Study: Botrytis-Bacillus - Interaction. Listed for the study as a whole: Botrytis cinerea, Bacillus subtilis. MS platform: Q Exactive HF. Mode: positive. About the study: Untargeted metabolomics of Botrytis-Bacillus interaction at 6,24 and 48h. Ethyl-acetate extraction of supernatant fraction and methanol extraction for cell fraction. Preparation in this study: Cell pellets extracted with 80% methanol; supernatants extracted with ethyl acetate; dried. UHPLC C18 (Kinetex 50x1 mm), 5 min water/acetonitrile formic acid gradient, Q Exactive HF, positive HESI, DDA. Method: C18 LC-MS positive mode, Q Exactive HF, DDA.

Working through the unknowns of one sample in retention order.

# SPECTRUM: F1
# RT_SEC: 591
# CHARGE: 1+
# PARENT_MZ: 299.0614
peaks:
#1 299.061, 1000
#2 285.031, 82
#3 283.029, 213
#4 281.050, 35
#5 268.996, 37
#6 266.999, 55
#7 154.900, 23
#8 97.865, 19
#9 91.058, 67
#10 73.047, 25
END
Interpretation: Reads as metal adduct ion. Estimated probability 0.52.

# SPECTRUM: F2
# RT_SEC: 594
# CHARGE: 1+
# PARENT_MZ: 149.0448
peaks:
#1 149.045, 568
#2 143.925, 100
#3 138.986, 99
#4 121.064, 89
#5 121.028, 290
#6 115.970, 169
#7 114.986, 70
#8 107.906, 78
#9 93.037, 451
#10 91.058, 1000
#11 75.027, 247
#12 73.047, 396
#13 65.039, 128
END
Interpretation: No formula scored well. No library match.

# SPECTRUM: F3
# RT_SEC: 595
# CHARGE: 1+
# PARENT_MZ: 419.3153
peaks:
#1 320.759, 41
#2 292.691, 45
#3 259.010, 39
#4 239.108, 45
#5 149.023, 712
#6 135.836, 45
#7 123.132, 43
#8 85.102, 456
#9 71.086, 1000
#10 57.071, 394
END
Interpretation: C26H43O4+; most likely C26H42O4 as [M+H]+. No structure assigned. Estimated probability 0.97.
Possible structures for C26H42O4 [M+H]+ (probability): Diisononyl phthalate, CC(C)CCCCCCOC(=O)c1ccccc1C(=O)OCCCCCCC(C)C (0.30); Bis(3,5,5-trimethylhexyl) phthalate, CC(CCOC(=O)c1ccccc1C(=O)OCCC(C)CC(C)(C)C)CC(C)(C)C (0.05); bis(2,4-dimethylheptyl) benzene-1,2-dicarboxylate, CCCC(C)CC(C)COC(=O)c1ccccc1C(=O)OCC(C)CC(C)CCC (0.03); other (0.62)
Peak formulas, by exact mass: 149.023 C8H5O3+; 85.102 C6H13+; 71.086 C5H11+; 57.071 C4H9+

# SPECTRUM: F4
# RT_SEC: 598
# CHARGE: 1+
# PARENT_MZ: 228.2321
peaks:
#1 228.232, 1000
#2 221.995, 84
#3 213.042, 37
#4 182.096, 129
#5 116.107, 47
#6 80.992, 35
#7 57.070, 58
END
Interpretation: Best ion formula, uncertain: C14H30NO+. A better scan would help confirm this.
